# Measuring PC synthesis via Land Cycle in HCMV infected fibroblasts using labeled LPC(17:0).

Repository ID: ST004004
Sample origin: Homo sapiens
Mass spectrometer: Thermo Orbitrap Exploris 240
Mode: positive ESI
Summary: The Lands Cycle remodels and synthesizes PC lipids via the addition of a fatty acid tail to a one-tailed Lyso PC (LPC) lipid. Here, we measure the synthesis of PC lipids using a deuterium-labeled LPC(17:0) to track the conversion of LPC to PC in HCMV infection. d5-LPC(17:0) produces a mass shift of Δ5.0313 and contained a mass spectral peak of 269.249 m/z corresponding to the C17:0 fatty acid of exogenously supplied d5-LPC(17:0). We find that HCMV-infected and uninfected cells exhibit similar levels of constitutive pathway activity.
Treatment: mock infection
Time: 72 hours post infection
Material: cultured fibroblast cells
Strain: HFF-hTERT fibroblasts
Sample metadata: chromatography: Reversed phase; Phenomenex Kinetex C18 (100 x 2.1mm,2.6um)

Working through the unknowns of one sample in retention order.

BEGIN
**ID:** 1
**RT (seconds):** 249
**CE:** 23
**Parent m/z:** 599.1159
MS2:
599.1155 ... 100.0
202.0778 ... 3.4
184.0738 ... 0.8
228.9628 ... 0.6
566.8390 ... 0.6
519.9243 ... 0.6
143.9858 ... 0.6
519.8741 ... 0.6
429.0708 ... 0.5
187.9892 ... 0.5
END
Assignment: Tentative composition C30H24NaO12+. A better scan would help confirm this. Estimated probability 0.83.
Annotated peaks: 599.1155 = precursor | 202.0778 = C16H10+• | 184.0738 = C9H12O4+•

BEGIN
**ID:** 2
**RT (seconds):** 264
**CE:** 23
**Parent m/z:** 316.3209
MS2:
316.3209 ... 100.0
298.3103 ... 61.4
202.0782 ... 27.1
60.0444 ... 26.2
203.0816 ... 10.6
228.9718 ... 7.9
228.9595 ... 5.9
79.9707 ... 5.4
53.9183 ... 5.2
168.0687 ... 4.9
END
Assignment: Ion formula C19H42NO2+; adduct and structure open. A better scan would help confirm this. Estimated probability 0.98. The spectrum may be mixed.
Annotated peaks: 316.3209 = precursor | 298.3103 = C19H40NO+ (H2O lost) | 60.0444 = C2H6NO+

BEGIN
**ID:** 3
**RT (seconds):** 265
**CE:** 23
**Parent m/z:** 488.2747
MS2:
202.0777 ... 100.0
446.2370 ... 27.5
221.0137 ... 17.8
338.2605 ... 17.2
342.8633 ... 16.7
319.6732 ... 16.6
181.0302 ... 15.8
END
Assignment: Likely formula C22H44NO7P ([M+Na]+, ion C22H44NNaO7P+). Likely class: Glycerophospholipids. A better scan would help confirm this. Estimated probability 0.92.

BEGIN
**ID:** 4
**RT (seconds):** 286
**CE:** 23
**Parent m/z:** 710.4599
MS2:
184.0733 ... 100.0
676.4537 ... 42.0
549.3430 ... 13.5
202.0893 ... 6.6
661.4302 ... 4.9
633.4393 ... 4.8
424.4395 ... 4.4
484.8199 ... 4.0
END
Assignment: Tentative composition C35H69NO11P+. Another ion of the same compound would help confirm this. Estimated probability 0.55.
Annotated peaks: 184.0733 = C5H15NO4P+

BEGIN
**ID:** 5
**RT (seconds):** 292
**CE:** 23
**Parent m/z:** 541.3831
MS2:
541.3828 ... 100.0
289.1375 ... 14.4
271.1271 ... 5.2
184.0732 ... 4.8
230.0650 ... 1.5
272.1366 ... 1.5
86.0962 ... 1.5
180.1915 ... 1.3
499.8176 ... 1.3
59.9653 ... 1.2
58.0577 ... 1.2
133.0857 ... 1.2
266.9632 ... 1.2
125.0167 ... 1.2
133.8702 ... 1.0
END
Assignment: No confident formula. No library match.

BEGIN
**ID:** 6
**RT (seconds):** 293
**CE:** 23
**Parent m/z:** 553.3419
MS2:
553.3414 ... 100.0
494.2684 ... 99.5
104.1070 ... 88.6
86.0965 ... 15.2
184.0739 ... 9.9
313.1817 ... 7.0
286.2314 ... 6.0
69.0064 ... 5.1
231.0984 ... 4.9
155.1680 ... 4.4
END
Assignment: Neutral losses: C3H9N to 494.2684. No confident formula. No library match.

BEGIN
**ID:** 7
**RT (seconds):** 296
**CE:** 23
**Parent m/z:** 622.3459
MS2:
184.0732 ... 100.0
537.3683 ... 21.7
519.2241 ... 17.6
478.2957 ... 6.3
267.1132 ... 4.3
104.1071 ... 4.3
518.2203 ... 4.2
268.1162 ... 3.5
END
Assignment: Candidate ion formulas, none certain: C33H49N3NaO7+ (score 0.15, explains 65%). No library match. The spectrum may be mixed.

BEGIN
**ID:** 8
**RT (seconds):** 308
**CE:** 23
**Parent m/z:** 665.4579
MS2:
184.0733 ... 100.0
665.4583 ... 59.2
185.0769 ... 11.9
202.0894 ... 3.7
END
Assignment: Probably PS O-28:1, C34H66NO9P, as [M+H]+. The selected precursor is its M+1 isotope peak. Estimated probability 0.71.

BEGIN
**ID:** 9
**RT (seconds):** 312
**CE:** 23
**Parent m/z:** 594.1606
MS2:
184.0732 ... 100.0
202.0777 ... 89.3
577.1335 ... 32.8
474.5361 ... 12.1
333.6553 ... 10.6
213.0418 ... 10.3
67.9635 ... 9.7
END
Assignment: Neutral losses: NH3 to 577.1335. Candidate ion formulas, none certain: C30H28NO12+ (score 0.77, explains 74%). Top candidate: [M+NH4]+ of C30H24O12. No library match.

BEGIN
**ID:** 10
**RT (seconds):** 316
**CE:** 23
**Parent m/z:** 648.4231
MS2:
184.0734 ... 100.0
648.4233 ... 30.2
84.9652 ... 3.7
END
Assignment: Tentative composition C33H63NO9P+. Estimated probability 0.63.
Annotated peaks: 648.4233 = precursor | 184.0734 = C5H15NO4P+

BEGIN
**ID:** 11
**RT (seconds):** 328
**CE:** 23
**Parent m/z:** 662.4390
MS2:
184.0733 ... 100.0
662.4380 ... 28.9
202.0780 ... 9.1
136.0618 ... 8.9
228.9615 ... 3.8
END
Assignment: Likely formula C34H66NO10P ([M+H-H2O]+, ion C34H65NO9P+). A better scan would help confirm this. Estimated probability 0.76.
Annotated peaks: 662.4380 = precursor | 184.0733 = C5H15NO4P+

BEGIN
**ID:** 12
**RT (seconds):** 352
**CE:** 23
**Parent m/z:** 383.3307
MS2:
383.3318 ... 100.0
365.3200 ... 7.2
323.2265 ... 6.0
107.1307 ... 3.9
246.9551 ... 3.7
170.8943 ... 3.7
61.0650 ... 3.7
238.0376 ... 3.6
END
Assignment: Likely formula C27H42O ([M+H]+, ion C27H43O+).

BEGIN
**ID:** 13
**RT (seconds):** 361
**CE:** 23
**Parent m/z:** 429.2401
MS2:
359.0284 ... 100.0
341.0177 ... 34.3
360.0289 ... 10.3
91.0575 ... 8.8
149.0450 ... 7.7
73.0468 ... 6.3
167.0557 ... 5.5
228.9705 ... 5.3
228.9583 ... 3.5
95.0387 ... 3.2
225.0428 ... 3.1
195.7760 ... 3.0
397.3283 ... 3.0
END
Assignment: Likely siloxane background ion. Estimated probability 0.95.

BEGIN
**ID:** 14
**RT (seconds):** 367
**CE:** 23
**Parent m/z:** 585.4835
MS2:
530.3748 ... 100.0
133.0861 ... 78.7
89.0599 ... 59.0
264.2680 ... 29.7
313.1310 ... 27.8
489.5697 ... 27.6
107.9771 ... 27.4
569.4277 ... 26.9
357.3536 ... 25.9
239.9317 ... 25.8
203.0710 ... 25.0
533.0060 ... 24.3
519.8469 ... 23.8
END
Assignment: No confident formula. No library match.

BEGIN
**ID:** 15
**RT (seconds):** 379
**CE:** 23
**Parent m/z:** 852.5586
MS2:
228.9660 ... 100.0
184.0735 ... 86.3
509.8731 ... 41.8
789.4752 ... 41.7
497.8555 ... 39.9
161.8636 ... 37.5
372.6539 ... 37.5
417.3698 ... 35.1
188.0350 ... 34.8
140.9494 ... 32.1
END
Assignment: Tentative composition C43H83NO13P+. A better scan would help confirm this. Some main peaks are unassigned, so the spectrum may be mixed.

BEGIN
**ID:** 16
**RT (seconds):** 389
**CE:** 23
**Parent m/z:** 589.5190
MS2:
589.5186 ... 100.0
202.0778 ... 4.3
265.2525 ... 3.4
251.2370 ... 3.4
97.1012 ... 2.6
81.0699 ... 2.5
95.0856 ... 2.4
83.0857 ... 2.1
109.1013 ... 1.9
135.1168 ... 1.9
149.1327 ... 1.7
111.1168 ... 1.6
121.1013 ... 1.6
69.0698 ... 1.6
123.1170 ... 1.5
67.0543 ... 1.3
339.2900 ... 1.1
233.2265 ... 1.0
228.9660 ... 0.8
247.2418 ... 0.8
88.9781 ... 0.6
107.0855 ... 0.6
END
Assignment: Ion formula C38H69O4+; adduct and structure open. Likely class: Glycerolipids. Estimated probability 0.99.
Annotated peaks: 589.5186 = precursor | 339.2900 = C21H39O3+ | 265.2525 = C18H33O+ | 251.2370 = C17H31O+ | 247.2418 = C18H31+ | 233.2265 = C17H29+ | 149.1327 = C11H17+ | 135.1168 = C10H15+ | 123.1170 = C9H15+ | 121.1013 = C9H13+ | 111.1168 = C8H15+ | 109.1013 = C8H13+ | 107.0855 = C8H11+ | 97.1012 = C7H13+ | 95.0856 = C7H11+ | 83.0857 = C6H11+ | 81.0699 = C6H9+ | 69.0698 = C5H9+ | 67.0543 = C5H7+

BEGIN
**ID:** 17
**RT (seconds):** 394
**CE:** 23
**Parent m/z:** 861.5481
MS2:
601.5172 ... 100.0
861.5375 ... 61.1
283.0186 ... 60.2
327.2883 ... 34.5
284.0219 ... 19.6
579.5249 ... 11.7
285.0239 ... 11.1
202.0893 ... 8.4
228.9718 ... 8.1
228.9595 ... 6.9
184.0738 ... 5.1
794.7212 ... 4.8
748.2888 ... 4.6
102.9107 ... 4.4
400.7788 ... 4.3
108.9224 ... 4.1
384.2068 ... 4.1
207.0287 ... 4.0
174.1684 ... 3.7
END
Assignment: Probably PI 36:3, C45H81O13P, as [M+H]+. Another ion of the same compound would help confirm this. Estimated probability 0.87.
Annotated peaks: 601.5172 = C39H69O4+ | 327.2883 = C20H39O3+

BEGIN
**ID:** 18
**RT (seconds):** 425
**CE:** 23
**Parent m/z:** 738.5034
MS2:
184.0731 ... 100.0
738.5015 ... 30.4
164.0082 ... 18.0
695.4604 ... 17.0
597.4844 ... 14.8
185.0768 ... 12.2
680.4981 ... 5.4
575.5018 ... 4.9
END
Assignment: Tentative composition C39H74NNaO8P+. Likely class: Glycerophospholipids. Estimated probability 0.78. The spectrum may be mixed.
Annotated peaks: 738.5015 = precursor | 695.4604 = C37H69NaO8P+ (C2H5N lost) | 680.4981 = C37H72NNaO6P+ (C2H2O2 lost) | 597.4844 = C37H66NaO4+ (C2H8NO4P lost) | 164.0082 = C2H8NNaO4P+

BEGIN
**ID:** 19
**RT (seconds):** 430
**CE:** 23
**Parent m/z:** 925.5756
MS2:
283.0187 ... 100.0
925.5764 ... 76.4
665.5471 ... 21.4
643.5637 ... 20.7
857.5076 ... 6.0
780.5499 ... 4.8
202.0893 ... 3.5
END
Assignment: Likely formula C48H87O13P ([M+Na]+, ion C48H87NaO13P+). Estimated probability 0.85.
Annotated peaks: 925.5764 = precursor | 283.0187 = C6H13NaO9P+

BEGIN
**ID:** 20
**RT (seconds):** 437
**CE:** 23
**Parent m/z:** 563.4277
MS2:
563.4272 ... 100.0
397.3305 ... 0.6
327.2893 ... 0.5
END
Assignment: Tentative composition C32H60NaO6+.
Annotated peaks: 563.4272 = precursor | 397.3305 = C24H45O4+ (C8H15NaO2 lost) | 327.2893 = C20H39O3+

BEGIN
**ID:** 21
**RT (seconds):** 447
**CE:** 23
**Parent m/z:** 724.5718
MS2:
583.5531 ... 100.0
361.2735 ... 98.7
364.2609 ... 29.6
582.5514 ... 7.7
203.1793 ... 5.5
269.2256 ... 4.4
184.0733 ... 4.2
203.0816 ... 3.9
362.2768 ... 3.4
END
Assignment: Candidate ion formulas, none certain: C42H78NO8+ (score 0.84, explains 85%). Top candidate: [M+H]+ of C42H77NO8. Assuming C42H78NO8+: main product ions: 361.2735 C23H37O3+, 269.2256 C20H29+, 203.1793 C15H23+. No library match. The spectrum may be mixed.

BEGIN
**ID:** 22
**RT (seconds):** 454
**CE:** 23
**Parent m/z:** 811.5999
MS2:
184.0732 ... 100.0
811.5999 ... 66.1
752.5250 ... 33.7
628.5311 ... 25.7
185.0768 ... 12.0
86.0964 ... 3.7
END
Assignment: Lipid PC 38:4 (C46H84NO8P, [M+H]+); chains and positions are not fixed. The selected precursor is its M+1 isotope peak. Estimated probability 0.93.
